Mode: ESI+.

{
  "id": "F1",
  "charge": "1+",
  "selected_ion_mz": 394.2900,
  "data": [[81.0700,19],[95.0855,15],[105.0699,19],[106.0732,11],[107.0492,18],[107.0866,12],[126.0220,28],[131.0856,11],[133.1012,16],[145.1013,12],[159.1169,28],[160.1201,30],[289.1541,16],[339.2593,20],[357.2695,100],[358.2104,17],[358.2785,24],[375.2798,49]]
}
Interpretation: By mass alone: 159.1169 C12H15+, 145.1013 C11H13+, 133.1012 C10H13+, 131.0856 C10H11+, 107.0866 C8H11+, 105.0699 C8H9+, 95.0855 C7H11+, 81.0700 C6H9+. RT 250 s.

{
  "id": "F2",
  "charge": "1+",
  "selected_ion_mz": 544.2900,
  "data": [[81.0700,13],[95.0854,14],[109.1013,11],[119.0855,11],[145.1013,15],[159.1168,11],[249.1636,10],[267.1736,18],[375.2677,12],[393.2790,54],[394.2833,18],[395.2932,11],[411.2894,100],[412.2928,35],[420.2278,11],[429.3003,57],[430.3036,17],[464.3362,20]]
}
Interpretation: Composition C27H46NO8S+; not identified further. Class: Steroids and steroid derivatives. Estimated probability 0.97. RT 253 s.
Peak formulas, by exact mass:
- 81.0700 C6H9+
- 95.0854 C7H11+
- 109.1013 C8H13+
- 119.0855 C9H11+
- 145.1013 C11H13+
- 159.1168 C12H15+
- 249.1636 C19H21+
- 267.1736 C19H23O+
- 429.3003 C24H45O4S+
- 464.3362 C27H46NO5+

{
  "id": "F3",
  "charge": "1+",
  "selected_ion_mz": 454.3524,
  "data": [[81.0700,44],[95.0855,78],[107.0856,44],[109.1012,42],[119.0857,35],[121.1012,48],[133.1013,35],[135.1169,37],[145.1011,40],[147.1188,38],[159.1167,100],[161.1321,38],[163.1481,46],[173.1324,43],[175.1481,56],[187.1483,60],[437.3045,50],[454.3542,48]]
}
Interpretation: Ion formula probably C26H48NO5+. Estimated probability 0.88. RT 263 s.
Peak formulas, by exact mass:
- 81.0700 C6H9+
- 95.0855 C7H11+
- 107.0856 C8H11+
- 109.1012 C8H13+
- 119.0857 C9H11+
- 121.1012 C9H13+
- 133.1013 C10H13+
- 135.1169 C10H15+
- 145.1011 C11H13+
- 159.1167 C12H15+
- 161.1321 C12H17+
- 163.1481 C12H19+
- 173.1324 C13H17+
- 175.1481 C13H19+
- 187.1483 C14H19+
- 454.3542 C26H48NO5+ precursor
Chance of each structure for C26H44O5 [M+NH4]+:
- CCC1C(O)C2C3CCC(C(C)CCC(=O)O)C3(C)CC(O)C2C2(C)CCC(O)CC12, p=0.09
- CCOC(=O)CCC(C)C1CCC2C3C(O)C(O)C4CC(O)CCC4(C)C3CCC12C, p=0.07
- other, p=0.84

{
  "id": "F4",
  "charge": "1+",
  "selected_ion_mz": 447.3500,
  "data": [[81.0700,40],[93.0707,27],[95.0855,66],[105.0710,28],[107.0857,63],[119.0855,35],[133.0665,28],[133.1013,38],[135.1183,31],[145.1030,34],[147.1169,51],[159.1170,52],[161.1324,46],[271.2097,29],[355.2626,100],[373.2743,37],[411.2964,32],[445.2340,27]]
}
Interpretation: Ion formula probably C28H47O4+. This scan alone may not settle the call. RT 260 s.

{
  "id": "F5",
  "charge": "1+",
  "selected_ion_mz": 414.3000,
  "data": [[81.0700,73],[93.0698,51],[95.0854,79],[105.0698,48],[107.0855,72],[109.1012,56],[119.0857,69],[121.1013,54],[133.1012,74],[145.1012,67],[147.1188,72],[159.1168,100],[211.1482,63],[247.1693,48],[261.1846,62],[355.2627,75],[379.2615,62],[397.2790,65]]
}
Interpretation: Ion formula probably C26H40NO3+. Estimated probability 0.78. RT 253 s.
Peak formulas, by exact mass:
- 81.0700 C6H9+
- 93.0698 C7H9+
- 95.0854 C7H11+
- 105.0698 C8H9+
- 107.0855 C8H11+
- 109.1012 C8H13+
- 119.0857 C9H11+
- 121.1013 C9H13+
- 133.1012 C10H13+
- 145.1012 C11H13+
- 159.1168 C12H15+
- 211.1482 C16H19+
- 247.1693 C16H23O2+
- 261.1846 C17H25O2+
- 355.2627 C24H35O2+
- 379.2615 C26H35O2+

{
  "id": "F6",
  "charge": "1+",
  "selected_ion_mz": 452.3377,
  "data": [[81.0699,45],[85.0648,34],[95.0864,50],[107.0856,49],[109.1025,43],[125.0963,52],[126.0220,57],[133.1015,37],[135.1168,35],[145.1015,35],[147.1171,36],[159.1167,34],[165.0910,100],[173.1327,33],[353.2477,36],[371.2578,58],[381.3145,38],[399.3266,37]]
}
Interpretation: Ion formula probably C26H46NO5+. Estimated probability 0.54. RT 253 s.
Peak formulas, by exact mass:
- 81.0699 C6H9+
- 85.0648 C5H9O+
- 95.0864 C7H11+
- 107.0856 C8H11+
- 125.0963 C8H13O+
- 133.1015 C10H13+
- 135.1168 C10H15+
- 145.1015 C11H13+
- 147.1171 C11H15+
- 159.1167 C12H15+
- 165.0910 C10H13O2+
- 173.1327 C13H17+
- 353.2477 C24H33O2+
- 371.2578 C24H35O3+

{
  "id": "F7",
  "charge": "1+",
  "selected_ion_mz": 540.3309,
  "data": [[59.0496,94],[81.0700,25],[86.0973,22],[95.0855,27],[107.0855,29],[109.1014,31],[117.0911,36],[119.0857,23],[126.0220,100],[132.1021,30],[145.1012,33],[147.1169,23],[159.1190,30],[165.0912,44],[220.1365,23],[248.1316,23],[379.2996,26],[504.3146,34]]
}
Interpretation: Ion formula probably C29H50NO6S+. This scan alone may not settle the call. Estimated probability 0.68. RT 254 s.
Peak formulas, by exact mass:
- 59.0496 C3H7O+
- 81.0700 C6H9+
- 86.0973 C5H12N+
- 95.0855 C7H11+
- 107.0855 C8H11+
- 109.1014 C8H13+
- 117.0911 C6H13O2+
- 119.0857 C9H11+
- 126.0220 C2H8NO3S+
- 132.1021 C6H14NO2+
- 145.1012 C11H13+
- 147.1169 C11H15+
- 165.0912 C10H13O2+
- 220.1365 C10H22NO2S+
- 248.1316 C11H22NO3S+
- 379.2996 C27H39O+
- 504.3146 C29H46NO4S+

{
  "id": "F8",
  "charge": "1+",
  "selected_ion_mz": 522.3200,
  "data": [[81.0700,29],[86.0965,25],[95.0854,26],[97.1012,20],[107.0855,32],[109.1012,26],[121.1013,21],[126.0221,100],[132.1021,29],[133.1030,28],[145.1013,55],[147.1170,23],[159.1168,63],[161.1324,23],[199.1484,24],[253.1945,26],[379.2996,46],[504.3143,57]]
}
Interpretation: By mass alone: 161.1324 C12H17+, 159.1168 C12H15+, 147.1170 C11H15+, 145.1013 C11H13+, 121.1013 C9H13+, 109.1012 C8H13+, 107.0855 C8H11+, 97.1012 C7H13+, 95.0854 C7H11+, 86.0965 C5H12N+, 81.0700 C6H9+. RT 251 s.

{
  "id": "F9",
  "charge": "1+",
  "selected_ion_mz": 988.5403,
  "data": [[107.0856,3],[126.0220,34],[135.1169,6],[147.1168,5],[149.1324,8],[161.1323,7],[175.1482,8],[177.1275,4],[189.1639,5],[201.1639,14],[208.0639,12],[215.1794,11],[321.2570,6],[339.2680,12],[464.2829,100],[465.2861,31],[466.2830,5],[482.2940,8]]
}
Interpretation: By mass alone: 161.1323 C12H17+, 149.1324 C11H17+, 135.1169 C10H15+. RT 252 s.

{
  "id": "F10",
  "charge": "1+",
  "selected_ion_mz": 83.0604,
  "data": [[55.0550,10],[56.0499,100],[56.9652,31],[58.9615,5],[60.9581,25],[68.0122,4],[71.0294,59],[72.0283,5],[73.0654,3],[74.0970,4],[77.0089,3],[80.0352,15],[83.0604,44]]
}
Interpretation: Composition C4H7N2+; not identified further. This scan alone may not settle the call. RT 255 s.

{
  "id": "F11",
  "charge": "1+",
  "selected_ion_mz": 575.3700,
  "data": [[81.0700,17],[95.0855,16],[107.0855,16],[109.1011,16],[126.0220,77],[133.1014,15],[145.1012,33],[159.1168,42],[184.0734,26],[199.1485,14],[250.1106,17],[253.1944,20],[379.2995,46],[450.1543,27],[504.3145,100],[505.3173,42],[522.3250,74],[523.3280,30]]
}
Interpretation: [M+NH4]+ of C29H51NO7S; a weak lead is CC(CCCC(C)C1CCC2C3C(O)CC4CC(O)CCC4(C)C3CC(O)C12C)C(=O)NCCS(=O)(=O)O or something close to it. Class: Steroids and steroid derivatives. Estimated probability 0.52. RT 252 s.
Peak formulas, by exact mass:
- 81.0700 C6H9+
- 95.0855 C7H11+
- 107.0855 C8H11+
- 109.1011 C8H13+
- 126.0220 C2H8NO3S+
- 133.1014 C10H13+
- 145.1012 C11H13+
- 159.1168 C12H15+
- 184.0734 C9H12O4+•
- 199.1485 C15H19+
- 250.1106 C10H20NO4S+
- 253.1944 C19H25+
- 504.3145 C29H46NO4S+
- 522.3250 C29H48NO5S+
Chance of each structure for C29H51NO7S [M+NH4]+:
- CC(CCCC(C)C1CCC2C3C(O)CC4CC(O)CCC4(C)C3CC(O)C12C)C(=O)NCCS(=O)(=O)O, p=0.27
- CC(CCCC(C)C1CCC2C3C(O)CC4CC(O)CC(O)C4(C)C3CCC12C)C(=O)NCCS(=O)(=O)O, p=0.03
- other, p=0.70

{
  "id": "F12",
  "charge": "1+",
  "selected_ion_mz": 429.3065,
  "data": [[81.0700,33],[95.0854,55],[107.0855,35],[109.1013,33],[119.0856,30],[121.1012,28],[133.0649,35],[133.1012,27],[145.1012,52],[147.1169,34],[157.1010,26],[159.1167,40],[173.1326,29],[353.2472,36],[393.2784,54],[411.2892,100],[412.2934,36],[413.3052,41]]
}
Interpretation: By mass alone: 173.1326 C13H17+, 159.1167 C12H15+, 157.1010 C12H13+, 147.1169 C11H15+, 145.1012 C11H13+, 133.1012 C10H13+, 121.1012 C9H13+, 119.0856 C9H11+, 109.1013 C8H13+, 107.0855 C8H11+, 95.0854 C7H11+, 81.0700 C6H9+. RT 256 s.

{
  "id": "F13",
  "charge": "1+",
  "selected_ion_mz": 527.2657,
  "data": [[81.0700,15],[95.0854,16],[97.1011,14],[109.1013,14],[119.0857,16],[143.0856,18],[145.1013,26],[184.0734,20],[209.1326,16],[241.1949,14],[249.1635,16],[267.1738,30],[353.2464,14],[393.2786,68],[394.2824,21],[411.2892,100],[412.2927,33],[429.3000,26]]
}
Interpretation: C27H43O8S+; most likely C27H42O8S as [M+H]+. No structure assigned. Class: Steroids and steroid derivatives. Estimated probability 0.76. RT 253 s.
Peak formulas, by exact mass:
- 81.0700 C6H9+
- 95.0854 C7H11+
- 97.1011 C7H13+
- 109.1013 C8H13+
- 119.0857 C9H11+
- 143.0856 C11H11+
- 145.1013 C11H13+
- 184.0734 C9H12O4+•
- 209.1326 C16H17+
- 241.1949 C18H25+
- 249.1635 C19H21+
- 267.1738 C19H23O+
- 353.2464 C24H33O2+
- 429.3000 C27H41O4+

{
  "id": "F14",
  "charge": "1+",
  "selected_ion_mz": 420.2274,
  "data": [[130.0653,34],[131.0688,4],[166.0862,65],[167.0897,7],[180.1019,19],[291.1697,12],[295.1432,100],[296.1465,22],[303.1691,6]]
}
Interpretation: Ion formula probably C25H30N3O3+. Estimated probability 0.61. RT 255 s.
Peak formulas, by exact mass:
- 130.0653 C9H8N+
- 166.0862 C9H12NO2+
- 180.1019 C10H14NO2+
- 291.1697 C16H23N2O3+
- 295.1432 C18H19N2O2+
- 303.1691 C17H23N2O3+

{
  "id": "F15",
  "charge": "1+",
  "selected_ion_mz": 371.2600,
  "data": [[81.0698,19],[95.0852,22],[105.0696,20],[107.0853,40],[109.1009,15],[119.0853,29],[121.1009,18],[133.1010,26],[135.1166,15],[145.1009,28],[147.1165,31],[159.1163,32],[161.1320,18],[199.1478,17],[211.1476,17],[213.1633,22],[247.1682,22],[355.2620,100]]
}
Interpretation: Composition C24H35O3+; not identified further. Class: Steroids and steroid derivatives. Estimated probability 1.00. RT 261 s.
Peak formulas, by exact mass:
- 81.0698 C6H9+
- 95.0852 C7H11+
- 105.0696 C8H9+
- 107.0853 C8H11+
- 109.1009 C8H13+
- 119.0853 C9H11+
- 121.1009 C9H13+
- 133.1010 C10H13+
- 135.1166 C10H15+
- 145.1009 C11H13+
- 147.1165 C11H15+
- 159.1163 C12H15+
- 161.1320 C12H17+
- 199.1478 C15H19+
- 211.1476 C16H19+
- 213.1633 C16H21+
- 247.1682 C16H23O2+

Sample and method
Organism: Mus musculus
Instrument: Q Exactive
Treatment: intermittent hypoxia and hypercapnia
Genotype: Ldlr knockout
Health: obstructive sleep apnea model
Method: RPLC positive mode Q Exactive
Material: feces
Medium: high-fat diet
Time: age 12 weeks
Study: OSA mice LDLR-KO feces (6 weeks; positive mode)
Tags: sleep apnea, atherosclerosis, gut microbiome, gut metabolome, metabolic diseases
